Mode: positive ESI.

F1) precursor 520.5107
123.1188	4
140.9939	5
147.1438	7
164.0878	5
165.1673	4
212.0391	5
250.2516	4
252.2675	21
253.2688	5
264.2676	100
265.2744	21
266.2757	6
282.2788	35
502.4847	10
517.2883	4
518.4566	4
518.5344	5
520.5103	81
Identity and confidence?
Probably Cer 34:1;O2, C34H67NO3, as [M+H-H2O]+. (p = 0.72). Observed at 13.9 min.
Peak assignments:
252.2675 C17H34N+
264.2676 C18H34N+
282.2788 C18H36NO+
520.5103 precursor

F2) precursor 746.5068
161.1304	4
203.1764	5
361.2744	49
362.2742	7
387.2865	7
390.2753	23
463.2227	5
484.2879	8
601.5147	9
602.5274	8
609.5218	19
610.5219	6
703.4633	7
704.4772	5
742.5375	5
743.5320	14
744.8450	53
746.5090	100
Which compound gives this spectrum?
Ion formula probably C43H73NO7P+. This scan alone may not settle the call. (p = 0.72). Observed at 14.1 min.
Peak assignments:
361.2744 C23H37O3+
387.2865 C25H39O3+
463.2227 C25H36O6P+
601.5147 C39H69O4+
602.5274 C42H68NO+
609.5218 C41H69O3+
703.4633 C41H68O7P+ (C2H5N lost)
746.5090 precursor

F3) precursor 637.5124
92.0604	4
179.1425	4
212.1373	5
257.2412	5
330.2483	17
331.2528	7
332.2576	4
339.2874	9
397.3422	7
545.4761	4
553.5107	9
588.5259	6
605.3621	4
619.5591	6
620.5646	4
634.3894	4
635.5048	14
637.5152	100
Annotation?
Ion formula probably C40H70NaO4+. This ion alone may not settle the call. Observed at 14.0 min.

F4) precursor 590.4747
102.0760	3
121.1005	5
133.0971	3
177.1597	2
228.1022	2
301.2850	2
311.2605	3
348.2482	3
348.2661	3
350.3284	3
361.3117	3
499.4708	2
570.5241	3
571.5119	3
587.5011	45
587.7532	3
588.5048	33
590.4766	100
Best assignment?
Ion formula probably C34H65NNaO5+. This scan alone may not settle the call. Observed at 13.7 min.

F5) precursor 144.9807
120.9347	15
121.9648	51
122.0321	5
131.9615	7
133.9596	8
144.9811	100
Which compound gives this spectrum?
Ion formula probably C2H7ClO3P+. Observed at 13.8 min.

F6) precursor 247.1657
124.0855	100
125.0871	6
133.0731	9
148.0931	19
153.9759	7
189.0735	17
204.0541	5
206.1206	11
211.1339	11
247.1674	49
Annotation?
Ion formula probably C12H19N6+. This scan alone may not settle the call. (p = 0.86). Observed at 13.6 min.
Peak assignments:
124.0855 C6H10N3+
247.1674 precursor

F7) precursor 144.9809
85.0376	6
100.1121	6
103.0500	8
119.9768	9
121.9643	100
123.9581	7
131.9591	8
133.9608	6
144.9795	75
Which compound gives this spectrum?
Likely inorganic or metal-containing ion. (p = 0.80). Observed at 13.2 min.

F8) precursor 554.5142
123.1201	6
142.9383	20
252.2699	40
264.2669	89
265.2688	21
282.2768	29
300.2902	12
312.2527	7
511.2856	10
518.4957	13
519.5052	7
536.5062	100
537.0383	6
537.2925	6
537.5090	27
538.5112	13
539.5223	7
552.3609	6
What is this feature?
Probably Cer 34:1;O3, C34H67NO4, as [M+H]+. (p = 0.74). Observed at 13.4 min.
Peak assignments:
264.2669 C18H34N+
282.2768 C18H36NO+
300.2902 C18H38NO2+
312.2527 C18H34NO3+
518.4957 C34H64NO2+ (2 H2O lost)
536.5062 C34H66NO3+ (H2O lost)

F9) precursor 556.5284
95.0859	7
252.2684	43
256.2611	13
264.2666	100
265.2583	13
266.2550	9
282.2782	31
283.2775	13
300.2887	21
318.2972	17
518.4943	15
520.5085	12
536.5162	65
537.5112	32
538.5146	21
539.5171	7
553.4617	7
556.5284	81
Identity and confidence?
A weak lead: Cer 34:0;O3, C34H69NO4, [M+H]+. (p = 0.51). Observed at 13.3 min.
Peak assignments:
95.0859 C7H11+
252.2684 C17H34N+
256.2611 C16H34NO+
264.2666 C18H34N+
282.2782 C18H36NO+
300.2887 C18H38NO2+
318.2972 C18H40NO3+
520.5085 C34H66NO2+ (2 H2O lost)
538.5146 C34H68NO3+ (H2O lost)
556.5284 precursor

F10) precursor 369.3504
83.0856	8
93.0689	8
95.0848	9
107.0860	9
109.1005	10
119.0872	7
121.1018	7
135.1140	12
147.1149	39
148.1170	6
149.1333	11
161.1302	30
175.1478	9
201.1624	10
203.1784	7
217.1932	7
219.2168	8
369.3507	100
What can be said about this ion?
Composition C27H45+; not identified further. Observed at 13.3 min.

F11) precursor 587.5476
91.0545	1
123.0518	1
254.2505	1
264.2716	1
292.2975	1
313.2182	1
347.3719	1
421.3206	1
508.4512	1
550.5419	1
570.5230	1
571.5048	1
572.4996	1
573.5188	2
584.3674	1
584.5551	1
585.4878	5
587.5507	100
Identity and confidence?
Ion formula probably C36H72N2NaO2+. This ion alone may not settle the call. Observed at 13.5 min.

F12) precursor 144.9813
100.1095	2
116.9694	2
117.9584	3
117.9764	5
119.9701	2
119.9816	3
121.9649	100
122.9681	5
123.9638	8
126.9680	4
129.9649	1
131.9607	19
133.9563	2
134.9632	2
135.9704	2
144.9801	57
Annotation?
Likely inorganic or metal-containing ion. (p = 0.80). Observed at 14.7 min.

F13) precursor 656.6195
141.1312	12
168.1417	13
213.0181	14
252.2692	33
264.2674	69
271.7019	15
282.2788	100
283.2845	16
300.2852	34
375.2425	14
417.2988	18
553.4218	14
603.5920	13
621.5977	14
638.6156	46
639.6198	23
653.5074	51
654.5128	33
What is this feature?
Probably Cer 40:0;O4, C40H81NO5, as [M+H]+. Observed at 13.8 min.

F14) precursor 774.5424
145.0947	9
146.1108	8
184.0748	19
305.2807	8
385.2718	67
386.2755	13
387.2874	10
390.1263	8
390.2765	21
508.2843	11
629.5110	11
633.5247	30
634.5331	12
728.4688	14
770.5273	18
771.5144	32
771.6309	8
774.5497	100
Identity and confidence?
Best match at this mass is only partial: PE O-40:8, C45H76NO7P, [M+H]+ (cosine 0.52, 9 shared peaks). No formula scored well. Neutral losses: C2H8NO4P to 633.5247. Observed at 13.3 min.

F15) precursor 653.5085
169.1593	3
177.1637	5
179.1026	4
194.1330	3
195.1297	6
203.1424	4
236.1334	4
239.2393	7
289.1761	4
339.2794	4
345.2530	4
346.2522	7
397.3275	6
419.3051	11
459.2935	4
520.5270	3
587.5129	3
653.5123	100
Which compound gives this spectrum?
Ion formula probably C40H70NaO5+. This ion alone may not settle the call. Observed at 13.9 min.

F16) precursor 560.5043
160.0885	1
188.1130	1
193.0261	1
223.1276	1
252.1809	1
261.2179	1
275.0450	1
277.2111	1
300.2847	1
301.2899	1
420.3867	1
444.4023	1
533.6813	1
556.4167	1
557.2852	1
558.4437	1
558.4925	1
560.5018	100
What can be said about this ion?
Ion formula probably C36H66NO3+. This scan alone may not settle the call. Observed at 13.9 min.

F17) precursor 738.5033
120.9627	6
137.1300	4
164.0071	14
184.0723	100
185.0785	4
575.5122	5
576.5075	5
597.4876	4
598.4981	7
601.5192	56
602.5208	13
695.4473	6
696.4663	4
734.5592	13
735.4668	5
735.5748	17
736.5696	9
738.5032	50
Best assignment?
Composition C39H74NNaO8P+; not identified further. Likely class: Glycerophospholipids. This ion alone may not settle the call. (p = 0.95). Observed at 13.7 min.
Peak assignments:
164.0071 C2H8NNaO4P+
575.5122 C34H72O4P+
738.5032 precursor

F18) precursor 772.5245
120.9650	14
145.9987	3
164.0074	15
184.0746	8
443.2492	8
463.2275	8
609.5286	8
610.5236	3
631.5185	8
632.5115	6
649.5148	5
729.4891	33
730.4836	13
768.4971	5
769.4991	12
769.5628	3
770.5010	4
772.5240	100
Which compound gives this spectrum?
Ion formula probably C43H76NNaO7P+. Observed at 13.9 min.

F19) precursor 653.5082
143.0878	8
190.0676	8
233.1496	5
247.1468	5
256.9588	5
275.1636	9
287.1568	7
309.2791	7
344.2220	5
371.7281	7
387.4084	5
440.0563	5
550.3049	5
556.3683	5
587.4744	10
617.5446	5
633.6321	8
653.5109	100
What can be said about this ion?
Ion formula probably C40H70NaO5+. This ion alone may not settle the call. Observed at 14.3 min.

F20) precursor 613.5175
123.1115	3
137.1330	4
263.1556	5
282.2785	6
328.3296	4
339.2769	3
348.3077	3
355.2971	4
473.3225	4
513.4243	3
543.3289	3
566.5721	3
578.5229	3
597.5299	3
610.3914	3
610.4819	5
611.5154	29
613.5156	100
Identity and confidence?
Ion formula probably C40H69O4+. This scan alone may not settle the call. Observed at 14.6 min.

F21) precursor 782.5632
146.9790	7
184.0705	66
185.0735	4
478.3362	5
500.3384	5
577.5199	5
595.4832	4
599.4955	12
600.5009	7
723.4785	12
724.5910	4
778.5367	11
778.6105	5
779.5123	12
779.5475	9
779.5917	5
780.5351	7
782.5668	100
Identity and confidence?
Ion formula probably C42H82NNaO8P+. Likely class: Glycerophospholipids. (p = 0.77). Observed at 14.1 min.

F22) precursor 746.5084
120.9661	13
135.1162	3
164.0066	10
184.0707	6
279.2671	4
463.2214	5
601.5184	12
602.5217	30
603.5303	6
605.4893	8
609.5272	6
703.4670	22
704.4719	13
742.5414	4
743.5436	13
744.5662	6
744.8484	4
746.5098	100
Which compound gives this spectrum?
Ion formula probably C41H74NNaO7P+. Likely class: Glycerophospholipids. (p = 0.77). Observed at 13.8 min.
Peak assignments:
135.1162 C10H15+
164.0066 C2H8NNaO4P+
463.2214 C23H37NaO6P+
703.4670 C39H69NaO7P+ (C2H5N lost)
704.4719 C39H70NaO7P+•
746.5098 precursor

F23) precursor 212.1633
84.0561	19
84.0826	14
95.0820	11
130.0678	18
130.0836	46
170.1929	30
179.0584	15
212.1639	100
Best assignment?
Composition C12H22NO2+; not identified further. This scan alone may not settle the call. Observed at 14.6 min.

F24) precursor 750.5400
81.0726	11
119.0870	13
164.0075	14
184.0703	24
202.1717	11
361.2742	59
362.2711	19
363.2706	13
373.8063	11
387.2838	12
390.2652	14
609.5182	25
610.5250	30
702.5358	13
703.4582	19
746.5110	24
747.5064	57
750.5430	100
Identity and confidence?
Ion formula probably C43H77NO7P+. Observed at 14.3 min.

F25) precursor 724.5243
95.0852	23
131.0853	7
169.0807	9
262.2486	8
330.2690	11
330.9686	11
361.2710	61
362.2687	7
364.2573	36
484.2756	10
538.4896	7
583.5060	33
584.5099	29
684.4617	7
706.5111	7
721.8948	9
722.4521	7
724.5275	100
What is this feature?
Probably PE O-36:5, C41H74NO7P, as [M+H]+. (p = 0.78). Observed at 14.3 min.
Peak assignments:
95.0852 C7H11+
131.0853 C10H11+
361.2710 C23H37O3+
362.2687 C22H36NO3+
364.2573 C18H39NO4P+
583.5060 C39H67O3+
706.5111 C41H73NO6P+ (H2O lost)
724.5275 precursor

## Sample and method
Organism: Mus musculus
Acquired on: maXis
Preparation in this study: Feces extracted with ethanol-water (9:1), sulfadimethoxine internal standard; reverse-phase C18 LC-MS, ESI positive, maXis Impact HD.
Sample metadata: time: 11 months; treatment: high-fat diet; strain: C57Bl/6; method: reverse phase C18, ESI positive, maXis Impact HD; genotype: wild type; material: feces; extract: ethanol-water (9:1); antibiotics: none; health: NASH, obesity, HCC
Title: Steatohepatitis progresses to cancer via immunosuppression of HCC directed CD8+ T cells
